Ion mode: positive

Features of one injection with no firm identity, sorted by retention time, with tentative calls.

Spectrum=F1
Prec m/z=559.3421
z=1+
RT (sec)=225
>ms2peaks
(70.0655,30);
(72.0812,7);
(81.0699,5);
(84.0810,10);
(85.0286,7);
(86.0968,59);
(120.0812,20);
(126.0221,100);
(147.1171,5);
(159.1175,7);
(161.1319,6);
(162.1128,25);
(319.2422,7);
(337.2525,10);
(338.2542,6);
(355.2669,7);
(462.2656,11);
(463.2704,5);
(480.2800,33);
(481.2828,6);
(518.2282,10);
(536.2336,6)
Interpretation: Best ion formula, uncertain: C28H51N2O7S+. Confidence 0.59.
Structure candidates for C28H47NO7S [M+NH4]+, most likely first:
  0.11 CC(CCC(=O)NCCS(=O)(=O)O)C1CCC2C3C(=O)CC4CC(OCCO)CCC4(C)C3CCC12C (in silico)
  0.89 none of these

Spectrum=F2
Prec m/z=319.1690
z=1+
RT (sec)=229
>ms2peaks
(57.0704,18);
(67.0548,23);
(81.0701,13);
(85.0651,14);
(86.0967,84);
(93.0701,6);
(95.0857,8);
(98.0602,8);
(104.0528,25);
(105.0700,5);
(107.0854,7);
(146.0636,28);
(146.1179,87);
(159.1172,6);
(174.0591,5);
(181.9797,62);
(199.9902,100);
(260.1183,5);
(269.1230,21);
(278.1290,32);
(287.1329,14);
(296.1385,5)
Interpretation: Likely formula C14H26N2O4S ([M+H]+, ion C14H27N2O4S+). A better scan would help confirm this. Confidence 0.84.
Structure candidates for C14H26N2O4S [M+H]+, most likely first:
  0.16 COC(=O)C(CC(C)C)NC(=O)C(CCSC)NC(C)=O (in silico)
  0.84 none of these

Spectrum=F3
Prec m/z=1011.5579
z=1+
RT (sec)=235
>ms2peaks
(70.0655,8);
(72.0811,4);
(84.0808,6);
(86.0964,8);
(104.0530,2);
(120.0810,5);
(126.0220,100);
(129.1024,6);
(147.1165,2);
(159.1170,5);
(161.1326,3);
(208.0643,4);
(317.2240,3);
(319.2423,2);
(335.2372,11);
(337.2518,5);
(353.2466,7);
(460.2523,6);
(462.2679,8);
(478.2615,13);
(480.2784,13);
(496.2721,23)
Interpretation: Small ions: 129.1024 C6H13N2O+, 86.0964 C5H12N+, 70.0655 C4H8N+.

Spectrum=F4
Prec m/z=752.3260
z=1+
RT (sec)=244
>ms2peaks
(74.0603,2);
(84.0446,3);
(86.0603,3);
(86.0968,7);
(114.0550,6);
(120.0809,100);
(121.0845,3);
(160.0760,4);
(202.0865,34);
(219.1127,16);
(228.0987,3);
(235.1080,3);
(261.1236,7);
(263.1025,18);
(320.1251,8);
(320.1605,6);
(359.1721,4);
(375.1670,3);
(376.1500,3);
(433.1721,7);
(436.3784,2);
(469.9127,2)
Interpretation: Likely formula C36H45N7O11 ([M+H]+, ion C36H46N7O11+). Likely class: Polypeptides. Confidence 0.89.

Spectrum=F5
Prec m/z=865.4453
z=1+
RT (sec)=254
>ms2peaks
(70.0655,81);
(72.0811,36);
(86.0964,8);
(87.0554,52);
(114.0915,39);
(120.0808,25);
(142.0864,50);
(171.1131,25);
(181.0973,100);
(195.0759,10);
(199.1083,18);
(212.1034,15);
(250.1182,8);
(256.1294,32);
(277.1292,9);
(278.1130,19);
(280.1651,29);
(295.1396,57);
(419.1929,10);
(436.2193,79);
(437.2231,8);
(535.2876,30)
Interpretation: Small ions: 142.0864 C7H12NO2+, 87.0554 C3H7N2O+, 70.0655 C4H8N+.

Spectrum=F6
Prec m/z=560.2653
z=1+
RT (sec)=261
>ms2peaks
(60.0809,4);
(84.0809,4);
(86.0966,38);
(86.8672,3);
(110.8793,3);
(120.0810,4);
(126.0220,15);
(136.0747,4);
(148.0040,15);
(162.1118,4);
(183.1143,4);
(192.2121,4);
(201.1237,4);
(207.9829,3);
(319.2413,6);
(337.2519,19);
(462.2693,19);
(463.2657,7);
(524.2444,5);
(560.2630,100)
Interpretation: Precursor loses 2 H2O to 524.2444. Small ions: 86.0966 C5H12N+, 84.0809 C5H10N+, 60.0809 C3H10N+.

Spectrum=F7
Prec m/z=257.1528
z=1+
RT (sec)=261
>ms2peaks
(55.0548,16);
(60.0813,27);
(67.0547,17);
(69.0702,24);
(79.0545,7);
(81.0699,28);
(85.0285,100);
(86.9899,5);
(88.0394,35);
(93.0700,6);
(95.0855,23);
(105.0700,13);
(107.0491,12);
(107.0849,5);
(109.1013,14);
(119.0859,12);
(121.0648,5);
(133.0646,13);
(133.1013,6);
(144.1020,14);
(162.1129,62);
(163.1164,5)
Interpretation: Small ions: 85.0285 C4H5O2+, 81.0699 C6H9+, 60.0813 C3H10N+.

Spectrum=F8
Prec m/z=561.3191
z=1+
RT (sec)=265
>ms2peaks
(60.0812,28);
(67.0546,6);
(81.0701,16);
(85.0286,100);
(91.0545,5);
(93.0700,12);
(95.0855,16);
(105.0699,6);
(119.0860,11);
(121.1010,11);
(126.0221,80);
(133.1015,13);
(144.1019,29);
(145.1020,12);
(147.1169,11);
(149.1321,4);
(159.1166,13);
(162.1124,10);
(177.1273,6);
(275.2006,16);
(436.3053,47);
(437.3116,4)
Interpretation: Small ions: 144.1019 C7H14NO2+, 85.0286 C4H5O2+, 60.0812 C3H10N+.

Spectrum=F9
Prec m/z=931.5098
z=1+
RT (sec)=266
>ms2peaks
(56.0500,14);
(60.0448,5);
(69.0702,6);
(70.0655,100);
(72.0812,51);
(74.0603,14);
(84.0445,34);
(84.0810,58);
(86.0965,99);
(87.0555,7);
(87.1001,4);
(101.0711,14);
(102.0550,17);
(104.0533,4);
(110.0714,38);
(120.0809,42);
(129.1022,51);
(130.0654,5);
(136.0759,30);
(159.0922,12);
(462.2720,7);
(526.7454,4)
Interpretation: Small ions: 86.0965 C5H12N+, 84.0810 C5H10N+, 70.0655 C4H8N+.

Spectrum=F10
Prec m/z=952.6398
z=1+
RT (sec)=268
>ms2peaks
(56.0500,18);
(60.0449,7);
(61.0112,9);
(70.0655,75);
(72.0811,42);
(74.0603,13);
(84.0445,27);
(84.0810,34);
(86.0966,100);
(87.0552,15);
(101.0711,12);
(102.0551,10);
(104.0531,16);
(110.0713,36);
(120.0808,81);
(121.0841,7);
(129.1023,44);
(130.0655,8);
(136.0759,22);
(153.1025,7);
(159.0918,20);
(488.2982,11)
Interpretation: Small ions: 120.0808 C8H10N+, 86.0966 C5H12N+, 70.0655 C4H8N+.

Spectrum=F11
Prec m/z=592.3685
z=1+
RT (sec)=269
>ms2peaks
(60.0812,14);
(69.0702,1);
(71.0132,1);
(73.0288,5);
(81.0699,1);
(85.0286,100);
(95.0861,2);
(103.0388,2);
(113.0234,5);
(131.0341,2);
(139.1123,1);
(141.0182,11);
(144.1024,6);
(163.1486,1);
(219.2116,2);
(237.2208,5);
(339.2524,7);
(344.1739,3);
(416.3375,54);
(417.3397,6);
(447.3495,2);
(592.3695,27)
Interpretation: Likely formula C29H53NO11 ([M+H]+, ion C29H54NO11+). Confidence 0.84.
Structure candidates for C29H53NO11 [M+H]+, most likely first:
  0.17 C[N+](C)(C)CC(CC(=O)[O-])OC(=O)CCCCCCCCCCCCCCCOC1OC(C(=O)O)C(O)C(O)C1O (in silico)
  0.83 none of these

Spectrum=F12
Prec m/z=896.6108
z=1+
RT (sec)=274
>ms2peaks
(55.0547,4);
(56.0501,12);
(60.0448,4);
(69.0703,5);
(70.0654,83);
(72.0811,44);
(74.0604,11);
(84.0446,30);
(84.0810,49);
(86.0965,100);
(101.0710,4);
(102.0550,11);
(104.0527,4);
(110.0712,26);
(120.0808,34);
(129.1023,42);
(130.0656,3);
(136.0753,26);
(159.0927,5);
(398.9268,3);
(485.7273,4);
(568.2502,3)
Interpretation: Small ions: 86.0965 C5H12N+, 84.0810 C5H10N+, 70.0654 C4H8N+.

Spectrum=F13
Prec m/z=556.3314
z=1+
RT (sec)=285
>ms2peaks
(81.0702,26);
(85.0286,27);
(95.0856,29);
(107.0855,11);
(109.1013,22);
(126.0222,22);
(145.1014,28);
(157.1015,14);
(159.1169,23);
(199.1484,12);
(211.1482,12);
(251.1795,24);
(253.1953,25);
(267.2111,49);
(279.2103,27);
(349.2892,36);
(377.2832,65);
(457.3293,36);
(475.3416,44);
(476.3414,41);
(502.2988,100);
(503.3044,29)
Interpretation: Likely formula C29H49NO7S ([M+H]+, ion C29H50NO7S+). Confidence 0.83.

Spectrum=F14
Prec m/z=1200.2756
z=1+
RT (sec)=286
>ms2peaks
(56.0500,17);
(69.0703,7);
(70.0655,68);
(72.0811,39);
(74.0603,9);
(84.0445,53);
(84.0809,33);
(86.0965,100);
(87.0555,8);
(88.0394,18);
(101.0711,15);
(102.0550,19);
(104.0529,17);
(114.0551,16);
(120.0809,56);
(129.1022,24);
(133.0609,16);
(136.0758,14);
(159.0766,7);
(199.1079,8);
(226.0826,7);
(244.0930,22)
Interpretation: Small ions: 120.0809 C8H10N+, 86.0965 C5H12N+, 70.0655 C4H8N+.

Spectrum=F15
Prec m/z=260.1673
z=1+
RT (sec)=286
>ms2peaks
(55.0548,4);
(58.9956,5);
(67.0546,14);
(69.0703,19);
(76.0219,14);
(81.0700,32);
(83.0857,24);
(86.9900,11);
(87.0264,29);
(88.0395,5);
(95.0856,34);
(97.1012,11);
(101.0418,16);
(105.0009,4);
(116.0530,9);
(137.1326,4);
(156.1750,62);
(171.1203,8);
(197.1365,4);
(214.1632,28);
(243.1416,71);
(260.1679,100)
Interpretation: [M+H]+ of C13H25NO2S; best candidate, uncertain: 2-nonyl-1,3-thiazolidine-4-carboxylic acid, CCCCCCCCCC1NC(C(=O)O)CS1. Confidence 0.58.
Structure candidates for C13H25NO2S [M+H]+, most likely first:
  0.58 2-nonyl-1,3-thiazolidine-4-carboxylic acid, CCCCCCCCCC1NC(C(=O)O)CS1
  0.42 none of these

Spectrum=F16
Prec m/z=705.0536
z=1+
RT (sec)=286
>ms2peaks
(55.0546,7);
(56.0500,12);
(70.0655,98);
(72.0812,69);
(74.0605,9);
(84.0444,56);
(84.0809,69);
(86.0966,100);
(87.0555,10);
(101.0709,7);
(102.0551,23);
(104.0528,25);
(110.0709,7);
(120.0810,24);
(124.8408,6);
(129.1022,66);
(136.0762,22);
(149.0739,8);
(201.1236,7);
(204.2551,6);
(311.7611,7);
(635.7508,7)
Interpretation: Small ions: 86.0966 C5H12N+, 72.0812 C4H10N+, 70.0655 C4H8N+.

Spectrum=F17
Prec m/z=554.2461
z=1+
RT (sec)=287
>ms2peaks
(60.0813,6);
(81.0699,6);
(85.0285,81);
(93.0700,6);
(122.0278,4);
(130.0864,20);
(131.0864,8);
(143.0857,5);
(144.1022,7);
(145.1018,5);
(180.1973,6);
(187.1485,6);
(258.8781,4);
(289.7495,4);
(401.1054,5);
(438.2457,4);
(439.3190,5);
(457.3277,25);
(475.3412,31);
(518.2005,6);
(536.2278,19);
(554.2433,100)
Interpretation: Small ions: 144.1022 C7H14NO2+, 130.0864 C6H12NO2+, 85.0285 C4H5O2+.

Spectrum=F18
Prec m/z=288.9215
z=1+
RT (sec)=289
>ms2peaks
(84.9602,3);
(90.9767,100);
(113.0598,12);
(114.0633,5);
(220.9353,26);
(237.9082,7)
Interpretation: Likely inorganic or metal-containing ion. Confidence 0.80.

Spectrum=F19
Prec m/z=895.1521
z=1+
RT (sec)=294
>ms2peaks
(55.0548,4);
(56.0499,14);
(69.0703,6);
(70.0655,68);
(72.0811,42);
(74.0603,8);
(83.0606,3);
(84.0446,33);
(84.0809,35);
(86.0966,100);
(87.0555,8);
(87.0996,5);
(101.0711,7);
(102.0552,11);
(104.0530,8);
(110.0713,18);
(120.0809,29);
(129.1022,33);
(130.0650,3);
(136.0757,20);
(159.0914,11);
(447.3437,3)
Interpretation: Small ions: 86.0966 C5H12N+, 72.0811 C4H10N+, 70.0655 C4H8N+.

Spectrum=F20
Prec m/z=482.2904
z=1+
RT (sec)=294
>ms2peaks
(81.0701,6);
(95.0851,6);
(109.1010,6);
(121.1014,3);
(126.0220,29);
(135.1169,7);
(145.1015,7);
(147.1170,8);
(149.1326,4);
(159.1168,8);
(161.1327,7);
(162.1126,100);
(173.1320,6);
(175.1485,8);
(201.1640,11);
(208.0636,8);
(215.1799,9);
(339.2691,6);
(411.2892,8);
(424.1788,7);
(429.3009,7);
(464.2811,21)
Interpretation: Precursor loses H2O to 464.2811. Small ions: 162.1126 C7H16NO3+, 159.1168 C12H15+, 147.1170 C11H15+.

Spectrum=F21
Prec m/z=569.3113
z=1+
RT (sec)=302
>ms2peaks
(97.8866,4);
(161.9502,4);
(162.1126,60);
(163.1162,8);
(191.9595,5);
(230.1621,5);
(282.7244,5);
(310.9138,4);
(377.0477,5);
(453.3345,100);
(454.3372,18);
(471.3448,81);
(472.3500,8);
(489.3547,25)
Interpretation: Likely formula C28H50O8S ([M+Na]+, ion C28H50NaO8S+).

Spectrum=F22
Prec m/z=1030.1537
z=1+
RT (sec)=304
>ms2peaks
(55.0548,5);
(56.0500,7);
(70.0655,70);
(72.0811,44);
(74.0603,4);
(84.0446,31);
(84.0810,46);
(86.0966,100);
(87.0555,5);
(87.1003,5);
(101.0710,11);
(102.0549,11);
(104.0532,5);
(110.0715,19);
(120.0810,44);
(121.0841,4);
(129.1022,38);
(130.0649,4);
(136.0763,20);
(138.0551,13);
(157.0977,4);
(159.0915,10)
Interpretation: Small ions: 86.0966 C5H12N+, 84.0810 C5H10N+, 70.0655 C4H8N+.
